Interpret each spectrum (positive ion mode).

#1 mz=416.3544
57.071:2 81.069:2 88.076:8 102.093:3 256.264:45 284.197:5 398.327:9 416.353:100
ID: Fragments with one fitting formula: 88.076 C4H10NO+. Formula candidates: C27H46NO2+ (score 0.50, explains 73%). Elutes at 7.3 min.

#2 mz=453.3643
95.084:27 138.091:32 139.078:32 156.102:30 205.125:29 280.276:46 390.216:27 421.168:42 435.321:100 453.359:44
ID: No annotation. Elutes at 7.4 min.

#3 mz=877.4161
151.071:3 233.078:5 383.131:10 383.149:44[C22H23O6+] 439.211:100 439.347:3 877.429:13
ID: Tentative composition C52H61O12+. Another ion of the same compound would help confirm this. Estimated probability 0.75. Elutes at 7.4 min.

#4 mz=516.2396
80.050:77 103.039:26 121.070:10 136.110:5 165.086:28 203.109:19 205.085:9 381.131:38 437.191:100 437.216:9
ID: Fragments with one fitting formula: 103.039 C4H7O3+, 80.050 C5H6N+. Elutes at 7.7 min.

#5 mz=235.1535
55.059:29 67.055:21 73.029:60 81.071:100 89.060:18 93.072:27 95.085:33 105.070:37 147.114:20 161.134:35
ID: Formula candidates: C11H23O5+ (score 0.71, explains 67%). Top candidate: [M+H]+ of C11H22O5. Assuming C11H23O5+: fragments: 105.070 C8H9+, 95.085 C7H11+, 93.072 C7H9+, 89.060 C4H9O2+, 81.071 C6H9+, 73.029 C3H5O2+, 67.055 C5H7+. Elutes at 7.8 min.

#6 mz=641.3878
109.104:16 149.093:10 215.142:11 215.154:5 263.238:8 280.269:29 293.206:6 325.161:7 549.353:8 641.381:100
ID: Composition C39H54NaO6+; not identified further. Another ion of the same compound would help confirm this. Elutes at 8.0 min.

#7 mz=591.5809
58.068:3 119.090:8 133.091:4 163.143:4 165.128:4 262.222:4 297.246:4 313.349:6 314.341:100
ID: Formula candidates: C38H75N2O2+ (score 0.81, explains 72%). Top candidate: [M+H]+ of C38H74N2O2. Assuming C38H75N2O2+: assigned ions: 314.341 C20H44NO+, 313.349 C21H45O+, 165.128 C11H17O+, 163.143 C7H19N2O2+. Elutes at 8.0 min.

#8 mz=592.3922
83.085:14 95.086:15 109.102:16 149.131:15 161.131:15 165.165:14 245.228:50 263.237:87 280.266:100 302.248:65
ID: Fragments with one fitting formula: 165.165 C12H21+, 83.085 C6H11+. Elutes at 8.3 min.

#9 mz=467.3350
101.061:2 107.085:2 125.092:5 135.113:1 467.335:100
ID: Tentative composition C25H48NaO6+. Another ion of the same compound would help confirm this. Elutes at 8.5 min.

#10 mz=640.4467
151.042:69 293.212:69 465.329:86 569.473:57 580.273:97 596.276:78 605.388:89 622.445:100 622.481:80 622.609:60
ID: No confident match or formula. Elutes at 8.6 min.

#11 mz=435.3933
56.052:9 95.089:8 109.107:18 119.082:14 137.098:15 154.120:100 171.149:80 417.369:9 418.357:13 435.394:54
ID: Fragments with one fitting formula: 137.098 C9H13O+. Elutes at 8.7 min.

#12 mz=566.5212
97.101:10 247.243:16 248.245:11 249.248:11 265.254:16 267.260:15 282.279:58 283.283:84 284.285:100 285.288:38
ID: Fragments with one fitting formula: 97.101 C7H13+. Elutes at 8.8 min.

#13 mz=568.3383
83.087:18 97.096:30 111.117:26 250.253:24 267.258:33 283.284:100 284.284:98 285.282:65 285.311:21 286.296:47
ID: Fragments with one fitting formula: 111.117 C8H15+, 83.087 C6H11+. Elutes at 8.8 min.

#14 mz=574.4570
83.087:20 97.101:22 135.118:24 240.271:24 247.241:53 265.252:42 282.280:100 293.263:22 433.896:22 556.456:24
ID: Fragments with one fitting formula: 135.118 C10H15+, 97.101 C7H13+, 83.087 C6H11+. Formula candidates: C34H60N3O4+ (score 0.15, explains 85%). Elutes at 8.8 min.

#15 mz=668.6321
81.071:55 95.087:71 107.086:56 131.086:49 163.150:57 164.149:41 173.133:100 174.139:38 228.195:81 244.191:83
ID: Fragments with one fitting formula: 163.150 C12H19+, 95.087 C7H11+, 81.071 C6H9+. Elutes at 8.9 min.

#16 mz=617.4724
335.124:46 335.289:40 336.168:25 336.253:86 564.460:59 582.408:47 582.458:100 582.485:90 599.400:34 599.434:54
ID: No confident match or formula. Elutes at 8.9 min.

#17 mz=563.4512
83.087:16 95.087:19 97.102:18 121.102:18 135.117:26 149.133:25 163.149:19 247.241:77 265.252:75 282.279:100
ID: Fragments with one fitting formula: 121.102 C9H13+, 97.102 C7H13+, 95.087 C7H11+, 83.087 C6H11+. Elutes at 8.9 min.

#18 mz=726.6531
69.072:9[C5H9+] 83.087:8[C6H11+] 97.103:10[C7H13+] 135.119:9[C10H15+] 149.132:9[C11H17+] 240.270:8[C16H34N+] 247.243:27[C18H31+] 265.253:24[C18H33O+] 282.280:51[C18H36NO+] 427.378:100
ID: Tentative composition C46H84N3O3+. Another ion of the same compound would help confirm this. Estimated probability 0.76. Elutes at 8.9 min.

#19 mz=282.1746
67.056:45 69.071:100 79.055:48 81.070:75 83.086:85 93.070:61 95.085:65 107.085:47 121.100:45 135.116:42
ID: Fragments with one fitting formula: 83.086 C6H11+, 79.055 C6H7+, 69.071 C5H9+, 67.056 C5H7+. Formula candidates: C12H28NO4S+ (score 0.30, explains 92%). Elutes at 9.0 min.

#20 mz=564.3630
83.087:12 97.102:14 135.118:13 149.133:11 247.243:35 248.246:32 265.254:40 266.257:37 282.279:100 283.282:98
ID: Fragments with one fitting formula: 97.102 C7H13+, 83.087 C6H11+. Elutes at 9.0 min.

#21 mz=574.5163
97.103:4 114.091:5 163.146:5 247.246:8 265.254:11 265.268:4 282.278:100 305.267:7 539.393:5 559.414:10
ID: Formula candidates: C37H68NO3+ (score 0.39, explains 61%). Elutes at 9.0 min.

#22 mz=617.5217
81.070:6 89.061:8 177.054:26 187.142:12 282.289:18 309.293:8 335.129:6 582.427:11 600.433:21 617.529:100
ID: Fragments with one fitting formula: 89.061 C4H9O2+. Commonly read as 89.061 (polyethylene glycol unit), though other structures fit. Elutes at 9.1 min.

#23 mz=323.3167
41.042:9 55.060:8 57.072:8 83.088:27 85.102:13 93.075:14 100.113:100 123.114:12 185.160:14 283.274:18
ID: Fragments with one fitting formula: 100.113 C6H14N+, 85.102 C6H13+, 57.072 C4H9+. Formula candidates: C19H39N4+ (score 0.08, explains 42%). Elutes at 9.2 min.

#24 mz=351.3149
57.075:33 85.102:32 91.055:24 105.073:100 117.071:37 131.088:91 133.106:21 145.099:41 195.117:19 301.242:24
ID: Fragments with one fitting formula: 85.102 C6H13+. Elutes at 9.2 min.

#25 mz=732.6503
384.328:93[C26H42NO+] 385.315:20[C26H41O2+] 385.335:64 401.352:50 402.364:32[C23H48NO4+] 665.596:100 666.603:32 683.610:31 701.613:31[C45H81O5+ loss of CH5N] 701.640:20
ID: Tentative composition C46H86NO5+. Estimated probability 0.58. Elutes at 9.2 min.

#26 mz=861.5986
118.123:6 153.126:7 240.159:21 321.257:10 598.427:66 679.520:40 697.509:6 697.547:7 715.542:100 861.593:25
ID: Neutral losses: C6H10O4 to 715.542. Fragments with one fitting formula: 118.123 C6H16NO+. Elutes at 9.2 min.

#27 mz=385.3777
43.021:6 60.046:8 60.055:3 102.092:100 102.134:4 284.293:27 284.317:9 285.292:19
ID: Formula candidates: C23H49N2O2+ (score 0.59, explains 80%). Top candidate: [M+H]+ of C23H48N2O2. Assuming C23H49N2O2+: main product ions: 285.292 C17H37N2O+, 284.293 C18H38NO+, 102.092 C5H12NO+, 60.046 C2H6NO+. Elutes at 9.3 min.

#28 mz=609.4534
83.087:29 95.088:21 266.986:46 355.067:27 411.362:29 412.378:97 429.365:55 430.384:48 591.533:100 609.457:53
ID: Tentative composition C35H62NO7+. What was isolated is the M+1 isotope of that ion. Estimated probability 0.52. Elutes at 9.5 min.

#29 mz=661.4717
313.285:12 515.436:9[C30H59O6+] 625.477:17[C36H65O8+ loss of CHNa] 626.452:12 626.484:12 626.499:19 643.502:7 644.463:11 644.496:7 661.466:100[precursor]
ID: Tentative composition C37H66NaO8+. Another ion of the same compound would help confirm this. Estimated probability 0.83. Elutes at 9.6 min.

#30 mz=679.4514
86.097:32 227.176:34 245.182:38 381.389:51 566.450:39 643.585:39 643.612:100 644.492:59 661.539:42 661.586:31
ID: Fragments with one fitting formula: 86.097 C5H12N+. Commonly read as 86.097 (leucine or isoleucine immonium), though other structures fit. Elutes at 9.7 min.

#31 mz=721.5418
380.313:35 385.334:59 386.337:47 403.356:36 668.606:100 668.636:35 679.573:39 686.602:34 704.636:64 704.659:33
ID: No annotation. Elutes at 9.7 min.

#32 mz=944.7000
143.107:9[C8H15O2+] 267.209:33[C20H27+] 441.323:16[C25H45O6+] 579.516:25 909.631:23 909.693:100 926.615:31 927.636:8
ID: C52H98NO13+; most likely C52H97NO13 as [M+H]+. No structure assigned. This scan alone may not settle the call. Estimated probability 0.71. Elutes at 9.7 min.

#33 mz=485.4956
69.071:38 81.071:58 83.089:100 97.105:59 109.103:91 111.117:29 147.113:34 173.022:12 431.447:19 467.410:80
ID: Fragments with one fitting formula: 111.117 C8H15+, 109.103 C8H13+, 81.071 C6H9+, 69.071 C5H9+. Elutes at 9.9 min.

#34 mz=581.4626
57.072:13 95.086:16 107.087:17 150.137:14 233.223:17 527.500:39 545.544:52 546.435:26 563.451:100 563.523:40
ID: Neutral losses: H2O to 563.451. Fragments with one fitting formula: 107.087 C8H11+, 95.086 C7H11+, 57.072 C4H9+. Elutes at 9.9 min.

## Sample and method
Acquired on: TripleTOF 5600
Method: positive mode, TripleTOF 5600
Run type: pooled QC
Data set: Nitrogen deposition soil samples
Accession: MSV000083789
